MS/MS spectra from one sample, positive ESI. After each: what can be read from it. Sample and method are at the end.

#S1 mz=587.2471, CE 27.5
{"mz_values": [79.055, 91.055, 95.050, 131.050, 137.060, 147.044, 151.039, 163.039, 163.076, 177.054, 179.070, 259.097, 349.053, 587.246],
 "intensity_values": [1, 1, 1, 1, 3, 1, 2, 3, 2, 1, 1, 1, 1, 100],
 "ann": ["C6H7+", "C7H7+", "C6H7O+", "C9H7O+", "C8H9O2+", "C9H7O2+", "C8H7O3+", "C9H7O3+", "C10H11O2+", "C10H9O3+", "C10H11O3+", "C15H15O4+", "C14H14NaO9+", "C29H40NaO11+ precursor"]}
Assignment: Ion formula probably C29H40NaO11+. (p = 0.58).

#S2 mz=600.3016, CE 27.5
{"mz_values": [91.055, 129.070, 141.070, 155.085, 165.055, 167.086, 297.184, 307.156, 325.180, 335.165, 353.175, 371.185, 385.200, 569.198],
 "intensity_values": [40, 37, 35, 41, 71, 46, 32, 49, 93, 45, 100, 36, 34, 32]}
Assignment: Low-mass fragments fit 129.070 C10H9+, 91.055 C7H7+. Commonly read as 91.055 (benzyl or tropylium), though other structures fit.

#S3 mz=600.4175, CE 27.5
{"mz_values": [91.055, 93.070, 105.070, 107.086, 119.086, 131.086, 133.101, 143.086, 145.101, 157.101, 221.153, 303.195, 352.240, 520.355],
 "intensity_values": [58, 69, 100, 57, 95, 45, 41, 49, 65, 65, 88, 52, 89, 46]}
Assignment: Low-mass fragments fit 157.101 C12H13+, 145.101 C11H13+, 143.086 C11H11+, 133.101 C10H13+, 131.086 C10H11+, 119.086 C9H11+, 107.086 C8H11+, 105.070 C8H9+, 93.070 C7H9+, 91.055 C7H7+. Commonly read as 91.055 (benzyl or tropylium), though other structures fit. Ranked ion formulas (unconfirmed): C36H59NO4P+ (score 0.23, explains 92%).

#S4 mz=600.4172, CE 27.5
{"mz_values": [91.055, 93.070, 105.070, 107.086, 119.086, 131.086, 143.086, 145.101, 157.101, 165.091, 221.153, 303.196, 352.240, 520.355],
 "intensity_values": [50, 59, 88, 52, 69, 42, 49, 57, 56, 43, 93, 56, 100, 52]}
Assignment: Low-mass fragments fit 157.101 C12H13+, 145.101 C11H13+, 143.086 C11H11+, 131.086 C10H11+, 119.086 C9H11+, 107.086 C8H11+, 105.070 C8H9+, 93.070 C7H9+, 91.055 C7H7+. Commonly read as 91.055 (benzyl or tropylium), though other structures fit.

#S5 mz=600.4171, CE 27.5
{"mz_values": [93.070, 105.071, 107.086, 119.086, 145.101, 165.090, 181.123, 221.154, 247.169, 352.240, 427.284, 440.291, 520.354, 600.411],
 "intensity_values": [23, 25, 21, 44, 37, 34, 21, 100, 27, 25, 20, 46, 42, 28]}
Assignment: Low-mass fragments fit 145.101 C11H13+, 119.086 C9H11+, 107.086 C8H11+, 105.071 C8H9+, 93.070 C7H9+.

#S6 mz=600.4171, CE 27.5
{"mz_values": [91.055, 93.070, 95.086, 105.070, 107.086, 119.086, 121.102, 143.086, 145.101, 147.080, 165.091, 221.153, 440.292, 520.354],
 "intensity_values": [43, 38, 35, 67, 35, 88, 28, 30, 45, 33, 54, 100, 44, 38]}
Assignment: Low-mass fragments fit 145.101 C11H13+, 143.086 C11H11+, 121.102 C9H13+, 119.086 C9H11+, 107.086 C8H11+, 105.070 C8H9+, 95.086 C7H11+, 93.070 C7H9+, 91.055 C7H7+. Commonly read as 91.055 (benzyl or tropylium), though other structures fit.

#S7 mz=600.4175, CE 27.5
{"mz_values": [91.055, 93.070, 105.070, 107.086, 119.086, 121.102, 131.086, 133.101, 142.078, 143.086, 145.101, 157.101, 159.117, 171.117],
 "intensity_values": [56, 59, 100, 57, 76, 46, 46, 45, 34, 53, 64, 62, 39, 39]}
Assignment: Low-mass fragments fit 171.117 C13H15+, 159.117 C12H15+, 157.101 C12H13+, 145.101 C11H13+, 143.086 C11H11+, 133.101 C10H13+, 131.086 C10H11+, 121.102 C9H13+, 119.086 C9H11+, 107.086 C8H11+, 105.070 C8H9+, 93.070 C7H9+, 91.055 C7H7+. Commonly read as 91.055 (benzyl or tropylium), though other structures fit. Ranked ion formulas (unconfirmed): C36H59NO4P+ (score 0.15, explains 92%).

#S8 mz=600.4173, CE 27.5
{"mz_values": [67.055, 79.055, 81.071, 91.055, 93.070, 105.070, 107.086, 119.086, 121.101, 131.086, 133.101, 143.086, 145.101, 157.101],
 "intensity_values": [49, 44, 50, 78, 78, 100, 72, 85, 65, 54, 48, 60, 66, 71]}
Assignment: Low-mass fragments fit 157.101 C12H13+, 145.101 C11H13+, 143.086 C11H11+, 133.101 C10H13+, 131.086 C10H11+, 121.101 C9H13+, 119.086 C9H11+, 107.086 C8H11+, 105.070 C8H9+, 93.070 C7H9+, 91.055 C7H7+, 79.055 C6H7+. Commonly read as 91.055 (benzyl or tropylium), though other structures fit.
